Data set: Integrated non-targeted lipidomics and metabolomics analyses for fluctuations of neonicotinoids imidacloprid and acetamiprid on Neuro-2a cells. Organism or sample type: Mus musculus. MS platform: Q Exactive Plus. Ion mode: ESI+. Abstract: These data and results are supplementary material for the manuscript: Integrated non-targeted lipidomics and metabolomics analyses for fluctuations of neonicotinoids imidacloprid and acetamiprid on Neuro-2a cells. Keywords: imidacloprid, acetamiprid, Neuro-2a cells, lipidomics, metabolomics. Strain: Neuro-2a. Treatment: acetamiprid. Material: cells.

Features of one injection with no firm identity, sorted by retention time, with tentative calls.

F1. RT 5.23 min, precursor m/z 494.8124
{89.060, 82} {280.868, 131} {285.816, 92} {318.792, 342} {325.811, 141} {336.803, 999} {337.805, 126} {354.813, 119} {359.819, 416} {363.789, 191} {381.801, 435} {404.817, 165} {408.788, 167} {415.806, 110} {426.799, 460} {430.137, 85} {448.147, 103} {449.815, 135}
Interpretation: Reads as inorganic or metal-containing ion. Estimated probability 0.80.

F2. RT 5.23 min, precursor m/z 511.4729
{57.071, 197}(C4H9+) {71.086, 273}(C5H11+) {85.102, 222}(C6H13+) {86.097, 59} {89.060, 39} {99.117, 31} {101.060, 114}(C5H9O2+) {104.107, 999} {105.111, 61} {111.045, 105}(C6H7O2+) {113.133, 24} {125.000, 40} {129.055, 179}(C6H9O3+) {133.086, 23} {147.065, 146}(C6H11O4+) {184.074, 155} {256.264, 221} {283.264, 163}(C18H35O2+)
Interpretation: Tentative composition C32H63O4+. Class: Fatty Acyls. A better scan would help confirm this. Estimated probability 0.80.

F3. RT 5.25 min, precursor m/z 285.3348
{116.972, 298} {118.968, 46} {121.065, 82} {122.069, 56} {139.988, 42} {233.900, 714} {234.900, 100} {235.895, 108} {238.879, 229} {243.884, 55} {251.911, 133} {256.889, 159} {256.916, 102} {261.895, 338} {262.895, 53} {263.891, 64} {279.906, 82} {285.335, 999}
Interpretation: Reads as inorganic or metal-containing ion. Estimated probability 0.80.

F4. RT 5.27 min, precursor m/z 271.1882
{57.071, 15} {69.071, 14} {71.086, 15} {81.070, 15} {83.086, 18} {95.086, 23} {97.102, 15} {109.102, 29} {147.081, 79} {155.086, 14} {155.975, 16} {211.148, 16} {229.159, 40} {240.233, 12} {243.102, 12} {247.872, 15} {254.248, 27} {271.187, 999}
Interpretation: Low-mass fragments fit 71.086 C5H11+, 69.071 C5H9+.

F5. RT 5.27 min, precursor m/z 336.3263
{57.071, 231}(C4H9+) {69.071, 216}(C5H9+) {81.071, 468}(C6H9+) {83.086, 367}(C6H11+) {95.086, 606}(C7H11+) {97.102, 406}(C7H13+) {107.086, 165}(C8H11+) {109.102, 528}(C8H13+) {111.117, 196}(C8H15+) {121.102, 242}(C9H13+) {123.117, 322}(C9H15+) {135.117, 233}(C10H15+) {149.133, 172}(C11H17+ (loss of C11H25NO)) {165.128, 236}(C11H17O+ (loss of C11H25N)) {166.131, 191} {281.154, 999} {301.289, 165}(C22H37+ (loss of H2O + NH3)) {319.300, 348}(C22H39O+ (loss of NH3))
Interpretation: Tentative composition C22H42NO+. Estimated probability 0.75.

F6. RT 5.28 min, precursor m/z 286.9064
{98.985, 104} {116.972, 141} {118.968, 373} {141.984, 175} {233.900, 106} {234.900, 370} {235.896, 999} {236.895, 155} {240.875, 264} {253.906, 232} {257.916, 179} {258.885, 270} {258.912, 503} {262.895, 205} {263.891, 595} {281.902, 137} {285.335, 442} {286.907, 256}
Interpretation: Reads as inorganic or metal-containing ion. Estimated probability 0.80.

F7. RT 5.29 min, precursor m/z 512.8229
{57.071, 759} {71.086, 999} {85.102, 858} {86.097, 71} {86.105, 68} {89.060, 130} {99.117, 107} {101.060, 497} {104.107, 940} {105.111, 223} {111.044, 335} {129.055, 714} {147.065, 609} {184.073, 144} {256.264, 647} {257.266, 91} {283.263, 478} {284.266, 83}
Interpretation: Low-mass fragments fit 129.055 C6H9O3+, 111.044 C6H7O2+, 104.107 C5H14NO+, 101.060 C5H9O2+, 99.117 C7H15+, 89.060 C4H9O2+, 86.097 C5H12N+, 85.102 C6H13+, 71.086 C5H11+.

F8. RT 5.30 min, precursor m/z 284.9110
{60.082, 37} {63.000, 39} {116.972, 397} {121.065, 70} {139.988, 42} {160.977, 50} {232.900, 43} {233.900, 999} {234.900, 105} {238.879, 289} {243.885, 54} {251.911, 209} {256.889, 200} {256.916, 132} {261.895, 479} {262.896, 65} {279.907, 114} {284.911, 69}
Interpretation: Reads as inorganic or metal-containing ion. Estimated probability 0.80.

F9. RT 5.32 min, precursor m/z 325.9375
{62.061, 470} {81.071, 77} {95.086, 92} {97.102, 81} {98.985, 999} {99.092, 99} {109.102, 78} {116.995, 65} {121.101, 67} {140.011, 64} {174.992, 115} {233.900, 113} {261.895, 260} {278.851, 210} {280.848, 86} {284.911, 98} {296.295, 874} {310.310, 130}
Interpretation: Reads as inorganic or metal-containing ion. Estimated probability 0.80.

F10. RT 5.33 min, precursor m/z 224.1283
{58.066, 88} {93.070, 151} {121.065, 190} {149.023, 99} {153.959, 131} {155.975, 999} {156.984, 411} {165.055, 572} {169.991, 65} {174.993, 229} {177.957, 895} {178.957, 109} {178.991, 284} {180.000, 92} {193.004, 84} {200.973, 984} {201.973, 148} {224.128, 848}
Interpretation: Tentative composition C12H18NO3+. Some main peaks are unassigned, so the spectrum may be mixed.

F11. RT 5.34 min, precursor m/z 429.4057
{81.071, 431}(C6H9+) {83.086, 403}(C6H11+) {91.058, 481} {95.086, 564}(C7H11+) {97.102, 530}(C7H13+) {98.985, 319} {109.102, 400}(C8H13+) {111.117, 272}(C8H15+) {123.117, 256}(C9H15+) {135.117, 318}(C10H15+) {151.076, 575}(C9H11O2+) {167.056, 363} {189.016, 320} {303.305, 414}(C22H39+ (loss of C3H14N2O3)) {319.300, 334}(C22H39O+ (loss of C3H14N2O2)) {321.315, 450} {338.342, 999}(C22H44NO+ (loss of C3H9NO2)) {359.029, 516}
Interpretation: Tentative composition C25H53N2O3+. A better scan would help confirm this. Estimated probability 0.72.

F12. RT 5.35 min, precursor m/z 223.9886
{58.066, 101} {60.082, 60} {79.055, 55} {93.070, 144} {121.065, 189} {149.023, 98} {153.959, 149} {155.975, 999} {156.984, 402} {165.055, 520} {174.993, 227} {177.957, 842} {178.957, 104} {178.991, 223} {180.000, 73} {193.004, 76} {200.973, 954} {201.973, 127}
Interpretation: Reads as inorganic or metal-containing ion. A better scan would help confirm this. Estimated probability 0.78.

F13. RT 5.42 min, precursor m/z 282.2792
{57.071, 352}(C4H9+) {69.071, 430}(C5H9+) {81.071, 388}(C6H9+) {83.086, 622}(C6H11+ (loss of C12H25NO)) {95.086, 531}(C7H11+ (loss of C11H25NO)) {97.102, 726}(C7H13+ (loss of C11H23NO)) {109.102, 366}(C8H13+ (loss of C10H23NO)) {111.117, 403}(C8H15+ (loss of C10H21NO)) {114.092, 320}(C6H12NO+ (loss of C12H24)) {121.065, 669} {121.102, 385}(C9H13+ (loss of C9H23NO)) {135.117, 446}(C10H15+ (loss of C8H21NO)) {149.133, 342}(C11H17+ (loss of C7H19NO)) {231.900, 999} {236.879, 560} {247.242, 347}(C18H31+ (loss of H2O + NH3)) {259.895, 477} {282.279, 503}(C18H36NO+ precursor)
Interpretation: Composition C18H36NO+; not identified further. Class: Fatty Acyls. Estimated probability 0.97.

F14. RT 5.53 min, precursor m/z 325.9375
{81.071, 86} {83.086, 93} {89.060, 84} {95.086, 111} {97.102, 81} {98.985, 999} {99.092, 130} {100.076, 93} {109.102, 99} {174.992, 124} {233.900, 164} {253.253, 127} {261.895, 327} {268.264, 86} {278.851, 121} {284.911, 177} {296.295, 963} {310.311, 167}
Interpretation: Reads as inorganic or metal-containing ion. Estimated probability 0.80.

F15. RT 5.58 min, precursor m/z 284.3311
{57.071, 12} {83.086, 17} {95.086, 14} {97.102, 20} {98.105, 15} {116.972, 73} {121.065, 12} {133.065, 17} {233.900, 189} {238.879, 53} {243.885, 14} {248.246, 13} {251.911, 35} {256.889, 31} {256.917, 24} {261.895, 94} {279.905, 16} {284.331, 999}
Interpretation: Reads as inorganic or metal-containing ion. A better scan would help confirm this. Estimated probability 0.78.
